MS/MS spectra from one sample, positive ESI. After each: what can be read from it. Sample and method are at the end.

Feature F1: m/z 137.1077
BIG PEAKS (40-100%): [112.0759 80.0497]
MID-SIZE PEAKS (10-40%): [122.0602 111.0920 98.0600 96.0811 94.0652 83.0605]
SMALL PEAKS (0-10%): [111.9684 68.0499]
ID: Tentative composition C8H13N2+. Elutes at 64 s.
Fragment ions: 68.0499 C4H6N+ | 80.0497 C5H6N+ | 83.0605 C4H7N2+ | 94.0652 C6H8N+ | 96.0811 C6H10N+ | 111.0920 C6H11N2+

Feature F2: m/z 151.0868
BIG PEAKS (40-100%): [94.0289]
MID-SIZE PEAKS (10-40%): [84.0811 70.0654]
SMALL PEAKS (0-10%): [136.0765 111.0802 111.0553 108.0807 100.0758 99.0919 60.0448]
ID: Likely formula C8H10N2O ([M+H]+, ion C8H11N2O+). Elutes at 65 s.
Fragment ions: 60.0448 C2H6NO+ | 70.0654 C4H8N+ | 84.0811 C5H10N+ | 94.0289 C5H4NO+ | 108.0807 C7H10N+ | 111.0553 C5H7N2O+ | 111.0802 C7H11O+

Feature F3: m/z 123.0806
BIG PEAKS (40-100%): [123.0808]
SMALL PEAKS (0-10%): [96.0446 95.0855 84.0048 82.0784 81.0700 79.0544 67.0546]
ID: The ion is C8H11O+. Elutes at 65 s.
Fragment ions: 67.0546 C5H7+ | 79.0544 C6H7+ | 81.0700 C6H9+ | 95.0855 C7H11+ | 123.0808 precursor
Chance of each structure for C8H10O [M+H]+: octa-2,4,5-trienal, CCC=C=CC=CC=O 0.10 | 3-cyclopent-3-en-1-ylprop-2-enal, O=CC=CC1CC=CC1 0.08 | bicyclo[3.1.1]hept-3-ene-2-carbaldehyde, O=CC1C=CC2CC1C2 0.04 | other 0.78

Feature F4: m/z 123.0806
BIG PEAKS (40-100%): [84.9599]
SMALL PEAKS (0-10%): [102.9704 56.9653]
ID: Tentative composition C8H11O+. A better scan would help confirm this. Much of the strong signal is not assigned to this ion. Elutes at 65 s.

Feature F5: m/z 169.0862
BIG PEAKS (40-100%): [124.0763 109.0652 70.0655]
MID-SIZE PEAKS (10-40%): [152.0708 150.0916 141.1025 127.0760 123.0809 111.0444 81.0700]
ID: Precursor loses C2H2O to 127.0760, CH2O2 to 123.0809, C2H4O2 to 109.0652. By mass alone: 127.0760 C7H11O2+, 124.0763 C7H10NO+, 123.0809 C8H11O+, 111.0444 C6H7O2+, 109.0652 C7H9O+, 81.0700 C6H9+. Elutes at 65 s.

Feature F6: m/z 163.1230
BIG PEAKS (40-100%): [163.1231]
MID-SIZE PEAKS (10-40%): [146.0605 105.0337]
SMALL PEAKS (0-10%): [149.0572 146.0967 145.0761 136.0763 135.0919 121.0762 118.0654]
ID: The ion is C10H15N2+. Elutes at 65 s.

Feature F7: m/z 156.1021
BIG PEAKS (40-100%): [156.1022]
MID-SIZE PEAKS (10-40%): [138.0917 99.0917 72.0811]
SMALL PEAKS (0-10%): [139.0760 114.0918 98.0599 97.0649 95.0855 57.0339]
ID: Likely formula C8H13NO2 ([M+H]+, ion C8H14NO2+). Elutes at 66 s.
Fragment ions: 57.0339 C3H5O+ | 72.0811 C4H10N+ | 95.0855 C7H11+ | 97.0649 C6H9O+ | 98.0599 C5H8NO+ | 114.0918 C6H12NO+ | 138.0917 C8H12NO+ | 139.0760 C8H11O2+ | 156.1022 precursor

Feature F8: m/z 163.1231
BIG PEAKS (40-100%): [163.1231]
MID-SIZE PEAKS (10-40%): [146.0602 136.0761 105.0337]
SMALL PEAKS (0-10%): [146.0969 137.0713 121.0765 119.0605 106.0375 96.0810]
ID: The ion is C10H15N2+. Elutes at 66 s.

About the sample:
Organism or sample type: Homo sapiens
Acquired on: Q Exactive
Treatment: hydrogen peroxide bleaching
Material: tooth crown (enamel and dentin)
Method: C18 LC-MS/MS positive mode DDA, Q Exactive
Title: phase 3 300 human teeth samples
Accession: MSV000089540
